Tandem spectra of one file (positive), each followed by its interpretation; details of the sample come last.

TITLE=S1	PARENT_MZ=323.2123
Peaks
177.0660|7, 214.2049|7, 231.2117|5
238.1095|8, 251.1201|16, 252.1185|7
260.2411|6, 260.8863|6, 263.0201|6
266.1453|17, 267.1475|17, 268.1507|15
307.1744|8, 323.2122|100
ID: Ion formula probably C21H27N2O+. This scan alone may not settle the call. RT = 5.3 min

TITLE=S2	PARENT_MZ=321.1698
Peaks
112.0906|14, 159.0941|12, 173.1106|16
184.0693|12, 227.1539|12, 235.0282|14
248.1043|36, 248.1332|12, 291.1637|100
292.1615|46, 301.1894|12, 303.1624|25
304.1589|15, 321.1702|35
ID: Precursor loses H2O to 303.1624. Tentative formulas, best first: C17H26N2O2P+ (52% of fragment height). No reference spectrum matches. RT = 3.6 min

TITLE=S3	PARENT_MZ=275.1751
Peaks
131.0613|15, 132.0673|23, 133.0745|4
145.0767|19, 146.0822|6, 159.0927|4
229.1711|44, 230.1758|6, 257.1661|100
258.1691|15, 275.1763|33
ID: Precursor loses H2O to 257.1661, CH2O2 to 229.1711. [M+H]+ of C16H22N2O2, probably 9-(1H-benzimidazol-2-yl)nonanoic acid, O=C(O)CCCCCCCCc1nc2ccccc2[nH]1. RT = 3.7 min.
Chance of each structure for C16H22N2O2 [M+H]+: 9-(1H-benzimidazol-2-yl)nonanoic acid, O=C(O)CCCCCCCCc1nc2ccccc2[nH]1 0.71; something else 0.29

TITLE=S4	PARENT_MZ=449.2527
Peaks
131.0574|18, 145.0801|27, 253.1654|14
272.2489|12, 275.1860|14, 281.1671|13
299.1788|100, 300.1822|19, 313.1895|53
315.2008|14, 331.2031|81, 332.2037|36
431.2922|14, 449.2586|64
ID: Tentative formulas, best first: C26H33N4O3+ (87% of fragment height). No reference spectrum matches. RT = 4.7 min

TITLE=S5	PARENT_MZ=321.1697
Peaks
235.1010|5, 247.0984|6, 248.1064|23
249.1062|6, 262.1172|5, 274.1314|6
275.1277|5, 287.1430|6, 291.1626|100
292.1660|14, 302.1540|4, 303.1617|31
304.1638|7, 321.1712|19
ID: Reads as metal adduct ion. RT = 3.6 min

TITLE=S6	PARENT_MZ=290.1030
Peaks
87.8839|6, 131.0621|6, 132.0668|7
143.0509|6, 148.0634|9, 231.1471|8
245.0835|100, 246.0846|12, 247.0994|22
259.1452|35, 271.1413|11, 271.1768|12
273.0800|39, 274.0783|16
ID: Precursor loses NH3 to 273.0800, HNCO to 247.0994, CH3NO to 245.0835. No formula scored well. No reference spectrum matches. RT = 3.7 min

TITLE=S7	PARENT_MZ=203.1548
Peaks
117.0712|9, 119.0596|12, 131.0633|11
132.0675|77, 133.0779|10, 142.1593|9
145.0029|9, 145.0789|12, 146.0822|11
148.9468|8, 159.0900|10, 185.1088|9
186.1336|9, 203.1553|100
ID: Ion formula probably C13H19N2+. RT = 3.8 min.
Chance of each structure for C13H18N2 [M+H]+: 2-hexyl-1H-benzimidazole, CCCCCCc1nc2ccccc2[nH]1 0.17; something else 0.83

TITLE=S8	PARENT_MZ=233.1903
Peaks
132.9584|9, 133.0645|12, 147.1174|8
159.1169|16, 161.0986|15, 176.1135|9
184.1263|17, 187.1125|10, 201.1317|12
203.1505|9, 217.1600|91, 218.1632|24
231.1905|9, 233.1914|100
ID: Ion formula probably C16H25O+. RT = 4.5 min.
Chance of each structure for C16H24O [M+H]+: 1-(2,6,6-Trimethyl-2-cyclohexen-1-yl)-1,6-heptadien-3-one, C=CCCC(=O)C=CC1C(C)=CCCC1(C)C 0.16; something else 0.84

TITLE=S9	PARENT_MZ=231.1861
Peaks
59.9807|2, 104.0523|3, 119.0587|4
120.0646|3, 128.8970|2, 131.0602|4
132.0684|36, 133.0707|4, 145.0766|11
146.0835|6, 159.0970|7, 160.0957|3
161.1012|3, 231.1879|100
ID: Ion C15H23N2+, likely [M+H]+ of C15H22N2; structure open. This scan alone may not settle the call. RT = 4.7 min

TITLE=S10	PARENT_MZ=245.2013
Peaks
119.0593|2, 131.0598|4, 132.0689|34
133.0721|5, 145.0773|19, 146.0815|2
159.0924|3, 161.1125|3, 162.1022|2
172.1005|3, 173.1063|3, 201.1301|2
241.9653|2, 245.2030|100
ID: Tentatively 2-nonyl-1H-benzimidazole, CCCCCCCCCc1nc2ccccc2[nH]1 (C16H24N2, [M+H]+). Likely class: Benzimidazoles. RT = 5.1 min.
Chance of each structure for C16H24N2 [M+H]+: 2-nonyl-1H-benzimidazole, CCCCCCCCCc1nc2ccccc2[nH]1 0.65; something else 0.35

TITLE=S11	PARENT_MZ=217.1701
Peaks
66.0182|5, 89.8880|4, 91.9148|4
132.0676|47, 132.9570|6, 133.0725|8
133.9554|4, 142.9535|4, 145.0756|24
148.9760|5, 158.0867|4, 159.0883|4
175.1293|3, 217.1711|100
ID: Ion C14H21N2+, likely [M+H]+ of C14H20N2; structure open. This scan alone may not settle the call. RT = 4.3 min.
Chance of each structure for C14H20N2 [M+H]+: 2-heptyl-1H-benzimidazole, CCCCCCCc1nc2ccccc2[nH]1 0.27; something else 0.73

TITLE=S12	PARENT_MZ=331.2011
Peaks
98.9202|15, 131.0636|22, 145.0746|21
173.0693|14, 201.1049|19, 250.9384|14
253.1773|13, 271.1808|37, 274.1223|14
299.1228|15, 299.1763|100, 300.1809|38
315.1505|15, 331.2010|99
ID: Precursor loses CH4O to 299.1763, C2H4O2 to 271.1808. Tentative formulas, best first: C19H27N2O3+ (47% of fragment height). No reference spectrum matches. RT = 4.3 min

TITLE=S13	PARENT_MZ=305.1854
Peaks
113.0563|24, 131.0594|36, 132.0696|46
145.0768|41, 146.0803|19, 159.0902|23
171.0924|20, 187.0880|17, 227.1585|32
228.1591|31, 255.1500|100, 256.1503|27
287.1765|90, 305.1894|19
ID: Precursor loses H2O to 287.1765. Ion formula probably C17H25N2O3+. RT = 4.1 min

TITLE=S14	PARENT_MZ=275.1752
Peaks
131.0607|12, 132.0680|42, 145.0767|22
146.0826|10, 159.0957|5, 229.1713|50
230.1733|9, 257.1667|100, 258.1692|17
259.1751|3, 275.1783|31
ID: Precursor loses H2O to 257.1667, CH2O2 to 229.1713. [M+H]+ of C16H22N2O2, probably 9-(1H-benzimidazol-2-yl)nonanoic acid, O=C(O)CCCCCCCCc1nc2ccccc2[nH]1. RT = 3.7 min.
Chance of each structure for C16H22N2O2 [M+H]+: 9-(1H-benzimidazol-2-yl)nonanoic acid, O=C(O)CCCCCCCCc1nc2ccccc2[nH]1 0.71; something else 0.29

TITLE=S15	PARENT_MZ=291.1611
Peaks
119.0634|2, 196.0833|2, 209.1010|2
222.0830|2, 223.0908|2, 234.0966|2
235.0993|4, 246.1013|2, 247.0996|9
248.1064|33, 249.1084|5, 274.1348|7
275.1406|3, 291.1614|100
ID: Precursor loses NH3 to 274.1348, C4H8 to 235.0993. Ion C18H19N4+, likely [M+H]+ of C18H18N4; structure open. RT = 3.9 min.
Chance of each structure for C18H18N4 [M+H]+: spiro[1,3-dihydroimidazo[4,5-b]phenazine-2,1'-cyclohexane], c1ccc2nc3cc4c(cc3nc2c1)NC1(CCCCC1)N4 0.23; something else 0.77

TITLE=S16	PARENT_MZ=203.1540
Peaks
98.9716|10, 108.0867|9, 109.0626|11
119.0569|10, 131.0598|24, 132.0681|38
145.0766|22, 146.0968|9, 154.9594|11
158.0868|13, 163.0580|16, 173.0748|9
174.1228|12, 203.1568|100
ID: Ion C13H19N2+, likely [M+H]+ of C13H18N2; structure open. RT = 3.9 min

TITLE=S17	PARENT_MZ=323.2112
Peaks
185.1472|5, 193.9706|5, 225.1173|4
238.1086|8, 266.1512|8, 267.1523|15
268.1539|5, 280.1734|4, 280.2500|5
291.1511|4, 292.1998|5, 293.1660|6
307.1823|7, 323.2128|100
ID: Precursor loses C4H8 to 267.1523. Ion formula probably C21H27N2O+. RT = 5.3 min

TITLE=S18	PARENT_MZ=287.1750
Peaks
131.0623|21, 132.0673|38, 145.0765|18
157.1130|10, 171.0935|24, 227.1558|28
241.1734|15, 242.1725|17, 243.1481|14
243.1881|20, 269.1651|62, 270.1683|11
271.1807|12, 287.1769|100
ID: Precursor loses H2O to 269.1651, CO2 to 243.1881, C2H4O2 to 227.1558. Ion formula probably C17H23N2O2+. RT = 3.6 min

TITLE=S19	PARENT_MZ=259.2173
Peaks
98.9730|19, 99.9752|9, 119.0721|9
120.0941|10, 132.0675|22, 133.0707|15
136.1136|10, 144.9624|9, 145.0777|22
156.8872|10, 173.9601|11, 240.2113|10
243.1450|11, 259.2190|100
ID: Ion formula probably C17H27N2+. This scan alone may not settle the call. RT = 5.5 min

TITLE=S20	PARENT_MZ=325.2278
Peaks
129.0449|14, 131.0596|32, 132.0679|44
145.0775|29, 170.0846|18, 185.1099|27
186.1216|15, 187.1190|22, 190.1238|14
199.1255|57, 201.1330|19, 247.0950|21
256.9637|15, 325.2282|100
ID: Ion formula probably C21H29N2O+. This scan alone may not settle the call. Some main peaks are unassigned, so the spectrum may be mixed. RT = 4.7 min

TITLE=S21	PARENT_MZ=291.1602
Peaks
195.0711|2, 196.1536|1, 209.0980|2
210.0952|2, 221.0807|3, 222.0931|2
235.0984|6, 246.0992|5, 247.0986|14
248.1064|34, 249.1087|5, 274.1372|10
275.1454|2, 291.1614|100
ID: Reads as metal adduct ion. This scan alone may not settle the call. RT = 3.9 min

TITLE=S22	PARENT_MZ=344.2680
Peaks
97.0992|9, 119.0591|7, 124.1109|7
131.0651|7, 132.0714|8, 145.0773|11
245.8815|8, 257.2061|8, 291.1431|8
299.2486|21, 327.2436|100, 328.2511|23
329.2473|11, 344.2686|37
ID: Precursor loses NH3 to 327.2436, CH3NO to 299.2486. Tentative formulas, best first: C21H34N3O+ (55% of fragment height). Top candidate: [M+H]+ of C21H33N3O. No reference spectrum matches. RT = 4.7 min

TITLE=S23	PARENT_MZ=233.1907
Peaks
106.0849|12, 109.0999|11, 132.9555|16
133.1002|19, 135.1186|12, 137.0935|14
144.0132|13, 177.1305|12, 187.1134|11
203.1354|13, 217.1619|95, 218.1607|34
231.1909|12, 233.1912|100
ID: Precursor loses C4H8 to 177.1305. Ion formula probably C16H25O+. Some main peaks are unassigned, so the spectrum may be mixed. RT = 4.5 min

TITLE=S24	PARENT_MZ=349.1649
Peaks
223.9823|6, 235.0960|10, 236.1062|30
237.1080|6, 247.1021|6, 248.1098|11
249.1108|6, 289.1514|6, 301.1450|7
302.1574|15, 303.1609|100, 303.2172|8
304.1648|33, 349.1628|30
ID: Precursor loses CH2O2 to 303.1609. Tentative formulas, best first: C20H21N4O2+ (71% of fragment height). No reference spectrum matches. RT = 3.8 min

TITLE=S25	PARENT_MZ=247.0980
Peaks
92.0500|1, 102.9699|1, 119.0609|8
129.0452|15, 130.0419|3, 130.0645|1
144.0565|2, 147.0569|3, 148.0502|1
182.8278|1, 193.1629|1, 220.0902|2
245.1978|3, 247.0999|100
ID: Precursor loses HCN to 220.0902. Ion C15H11N4+, likely [M+H]+ of C15H10N4; structure open. This scan alone may not settle the call. RT = 5.2 min

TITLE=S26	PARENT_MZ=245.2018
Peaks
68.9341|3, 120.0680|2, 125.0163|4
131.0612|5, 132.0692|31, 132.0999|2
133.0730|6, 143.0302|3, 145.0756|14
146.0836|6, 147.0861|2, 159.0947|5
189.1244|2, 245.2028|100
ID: Tentatively 2-nonyl-1H-benzimidazole, CCCCCCCCCc1nc2ccccc2[nH]1 (C16H24N2, [M+H]+). This scan alone may not settle the call. RT = 5.1 min.
Chance of each structure for C16H24N2 [M+H]+: 2-nonyl-1H-benzimidazole, CCCCCCCCCc1nc2ccccc2[nH]1 0.62; something else 0.38

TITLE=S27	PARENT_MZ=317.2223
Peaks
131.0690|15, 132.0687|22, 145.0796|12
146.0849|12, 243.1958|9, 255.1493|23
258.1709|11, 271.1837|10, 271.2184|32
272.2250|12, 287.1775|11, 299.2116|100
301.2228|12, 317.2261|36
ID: Precursor loses H2O to 299.2116, CH2O2 to 271.2184. Ion C19H29N2O2+, likely [M+H]+ of C19H28N2O2; structure open. This scan alone may not settle the call. RT = 4.6 min.
Chance of each structure for C19H28N2O2 [M+H]+: O=C(O)CCCCCCCCCCCc1nc2ccccc2[nH]1 (in silico) 0.19; something else 0.81

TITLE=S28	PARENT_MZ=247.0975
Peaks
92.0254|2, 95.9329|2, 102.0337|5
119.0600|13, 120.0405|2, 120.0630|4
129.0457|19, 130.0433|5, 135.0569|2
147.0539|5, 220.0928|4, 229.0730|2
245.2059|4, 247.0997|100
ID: Ion C15H11N4+, likely [M+H]+ of C15H10N4; structure open. This scan alone may not settle the call. RT = 5.2 min

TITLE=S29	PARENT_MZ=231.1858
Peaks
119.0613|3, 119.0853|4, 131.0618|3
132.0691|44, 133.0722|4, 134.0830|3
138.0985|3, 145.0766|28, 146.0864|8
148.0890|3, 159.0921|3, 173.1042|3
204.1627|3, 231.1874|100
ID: Tentatively 2-octyl-1H-benzimidazole, CCCCCCCCc1nc2ccccc2[nH]1 (C15H22N2, [M+H]+). RT = 4.7 min.
Chance of each structure for C15H22N2 [M+H]+: 2-octyl-1H-benzimidazole, CCCCCCCCc1nc2ccccc2[nH]1 0.65; something else 0.35

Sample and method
MS platform: impact
Preparation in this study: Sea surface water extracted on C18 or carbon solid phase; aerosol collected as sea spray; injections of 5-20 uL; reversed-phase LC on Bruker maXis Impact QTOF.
Sample metadata: material: sea surface water; method: injection 20 uL; extract: carbon solid-phase filter
Study: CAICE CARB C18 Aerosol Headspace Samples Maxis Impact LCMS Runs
